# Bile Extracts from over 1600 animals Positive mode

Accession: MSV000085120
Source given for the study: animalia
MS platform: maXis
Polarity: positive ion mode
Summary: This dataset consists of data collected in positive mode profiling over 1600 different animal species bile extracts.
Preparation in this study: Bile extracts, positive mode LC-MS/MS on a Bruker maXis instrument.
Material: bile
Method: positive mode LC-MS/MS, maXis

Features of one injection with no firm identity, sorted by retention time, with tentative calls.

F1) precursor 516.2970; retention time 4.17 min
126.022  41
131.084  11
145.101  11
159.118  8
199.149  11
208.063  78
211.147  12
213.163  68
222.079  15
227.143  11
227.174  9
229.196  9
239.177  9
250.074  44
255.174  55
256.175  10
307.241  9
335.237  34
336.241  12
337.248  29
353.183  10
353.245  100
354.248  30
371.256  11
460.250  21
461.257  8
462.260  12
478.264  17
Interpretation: C26H46NO7S+; most likely C26H45NO7S as [M+H]+. No structure assigned. Class: Steroids and steroid derivatives. This scan alone may not settle the call. Estimated probability 0.91.
Peak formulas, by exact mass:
  126.022 C2H8NO3S+
  145.101 C11H13+
  159.118 C12H15+
  199.149 C15H19+
  208.063 C7H14NO4S+
  211.147 C16H19+
  213.163 C16H21+
  222.079 C8H16NO4S+
  227.143 C16H19O+
  250.074 C9H16NO5S+
  255.174 C18H23O+
  307.241 C23H31+
  353.245 C24H33O2+ (C2H13NO5S lost)
  371.256 C24H35O3+ (C2H11NO4S lost)
Candidates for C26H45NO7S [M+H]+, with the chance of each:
  taurohyocholic acid, CC(CCC(=O)NCCS(=O)(=O)O)C1CCC2C3C(O)C(O)C4CC(O)CCC4(C)C3CCC12C: 0.18
  CC(CCC(=O)NCCS(=O)(=O)O)C1CCC2C3(O)CCC4CC(O)CCC4(C)C3CC(O)C12C: 0.09
  CC(CCC(=O)NCCS(=O)(=O)O)C1CCC2(O)C3C(O)CC4CC(O)CCC4(C)C3CCC12C: 0.05
  not listed: 0.68

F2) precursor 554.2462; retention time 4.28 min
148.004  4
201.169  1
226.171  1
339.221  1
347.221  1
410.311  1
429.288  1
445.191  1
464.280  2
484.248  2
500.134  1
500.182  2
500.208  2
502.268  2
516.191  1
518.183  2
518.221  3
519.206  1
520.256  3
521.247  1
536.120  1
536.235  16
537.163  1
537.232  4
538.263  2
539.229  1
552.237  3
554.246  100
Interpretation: Tentative composition C29H36N3O8+. This scan alone may not settle the call.

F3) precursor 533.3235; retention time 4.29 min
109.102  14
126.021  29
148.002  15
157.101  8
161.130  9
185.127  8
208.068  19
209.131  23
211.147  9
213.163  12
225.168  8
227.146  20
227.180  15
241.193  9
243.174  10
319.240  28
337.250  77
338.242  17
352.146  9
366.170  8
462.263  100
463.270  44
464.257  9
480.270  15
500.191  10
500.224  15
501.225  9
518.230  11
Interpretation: [M+NH4]+ of C26H45NO7S; best candidate, uncertain: Taurocholic acid, CC(CCC(=O)NCCS(=O)(=O)O)C1CCC2C3C(O)CC4CC(O)CCC4(C)C3CC(O)C12C. Class: Steroids and steroid derivatives. Estimated probability 0.69.
Peak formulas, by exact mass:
  109.102 C8H13+
  126.021 C2H8NO3S+
  157.101 C12H13+
  185.127 C9H17N2O2+
  211.147 C16H19+
  213.163 C16H21+
  225.168 C14H25S+
  227.146 C13H23OS+
  241.193 C18H25+
  243.174 C17H23O+
  463.270 C23H43O7S+ (C3H6N2 lost)
Candidates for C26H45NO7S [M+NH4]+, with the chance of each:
  Taurocholic acid, CC(CCC(=O)NCCS(=O)(=O)O)C1CCC2C3C(O)CC4CC(O)CCC4(C)C3CC(O)C12C: 0.69
  CC(CCC(=O)NCCS(=O)(=O)O)C1CCC2C3(O)CCC4CC(O)CCC4(C)C3CC(O)C12C: 0.09
  CC1CC(O)CC2CC(O)C3C(CC(O)C4(C)C(C(C)CCC(=O)NCCS(=O)(=O)O)CCC34)C12: 0.03
  not listed: 0.19
